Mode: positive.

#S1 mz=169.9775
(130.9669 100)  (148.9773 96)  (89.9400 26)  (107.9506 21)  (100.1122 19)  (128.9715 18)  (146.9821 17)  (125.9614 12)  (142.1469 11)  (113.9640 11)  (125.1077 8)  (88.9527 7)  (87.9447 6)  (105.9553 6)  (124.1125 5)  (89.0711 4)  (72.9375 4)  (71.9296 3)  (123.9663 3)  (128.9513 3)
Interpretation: Likely inorganic or metal-containing ion. It comes off at 8.6 min.

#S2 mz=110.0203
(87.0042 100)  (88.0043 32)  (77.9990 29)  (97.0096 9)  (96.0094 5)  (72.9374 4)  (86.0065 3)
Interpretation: Probably not a sample metabolite as such: magnesium adduct ion, MgC2H4N3O+. This scan alone may not settle the call. It comes off at 8.7 min.

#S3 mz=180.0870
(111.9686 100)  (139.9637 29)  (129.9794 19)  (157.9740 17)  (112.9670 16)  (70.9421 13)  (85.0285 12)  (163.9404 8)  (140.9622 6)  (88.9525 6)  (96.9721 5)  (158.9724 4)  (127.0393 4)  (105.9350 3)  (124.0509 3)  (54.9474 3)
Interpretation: Tentative composition C6H14NO5+. This scan alone may not settle the call. Some main peaks are unassigned, so the spectrum may be mixed. It comes off at 9.1 min.

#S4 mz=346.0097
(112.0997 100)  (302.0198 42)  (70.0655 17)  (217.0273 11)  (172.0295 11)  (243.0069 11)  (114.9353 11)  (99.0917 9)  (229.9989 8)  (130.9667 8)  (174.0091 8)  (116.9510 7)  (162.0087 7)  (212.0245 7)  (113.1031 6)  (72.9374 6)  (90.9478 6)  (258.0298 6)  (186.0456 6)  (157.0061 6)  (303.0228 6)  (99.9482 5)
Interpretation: Probably not a sample metabolite as such: iron adduct ion, FeC10H14N2O8+. This scan alone may not settle the call. It comes off at 8.6 min.

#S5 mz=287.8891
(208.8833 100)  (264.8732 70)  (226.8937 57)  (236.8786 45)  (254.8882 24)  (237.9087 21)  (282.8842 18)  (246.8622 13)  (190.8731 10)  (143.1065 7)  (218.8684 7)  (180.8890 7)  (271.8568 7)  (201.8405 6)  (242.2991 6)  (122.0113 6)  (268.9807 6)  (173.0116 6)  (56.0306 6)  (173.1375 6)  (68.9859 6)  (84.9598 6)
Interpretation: Likely inorganic or metal-containing ion. It comes off at 9.1 min.

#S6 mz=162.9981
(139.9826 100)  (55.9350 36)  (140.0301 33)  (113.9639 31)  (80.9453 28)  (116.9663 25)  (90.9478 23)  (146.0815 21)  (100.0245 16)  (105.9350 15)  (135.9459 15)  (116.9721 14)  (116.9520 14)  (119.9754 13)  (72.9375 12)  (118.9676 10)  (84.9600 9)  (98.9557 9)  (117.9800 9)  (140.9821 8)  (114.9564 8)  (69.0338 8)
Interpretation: Likely inorganic or metal-containing ion. It comes off at 8.6 min.

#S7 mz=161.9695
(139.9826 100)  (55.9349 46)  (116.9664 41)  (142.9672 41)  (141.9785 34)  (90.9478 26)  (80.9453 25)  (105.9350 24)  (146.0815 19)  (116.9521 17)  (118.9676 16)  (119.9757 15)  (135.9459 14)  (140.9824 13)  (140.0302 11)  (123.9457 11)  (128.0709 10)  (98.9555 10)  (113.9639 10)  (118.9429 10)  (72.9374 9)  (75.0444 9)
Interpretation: Likely inorganic or metal-containing ion. It comes off at 8.8 min.

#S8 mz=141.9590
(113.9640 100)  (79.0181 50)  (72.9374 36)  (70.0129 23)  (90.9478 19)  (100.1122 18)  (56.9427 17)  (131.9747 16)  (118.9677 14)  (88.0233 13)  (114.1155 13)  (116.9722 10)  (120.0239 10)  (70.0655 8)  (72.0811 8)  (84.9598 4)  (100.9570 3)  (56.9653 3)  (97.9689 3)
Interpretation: Likely inorganic or metal-containing ion. It comes off at 8.6 min.

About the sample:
Organism or sample type: Homo sapiens
Mass spectrometer: Q Exactive
Study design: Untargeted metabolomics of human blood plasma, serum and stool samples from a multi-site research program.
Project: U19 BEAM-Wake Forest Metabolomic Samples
Keywords: Serum, Plasma, Fecal
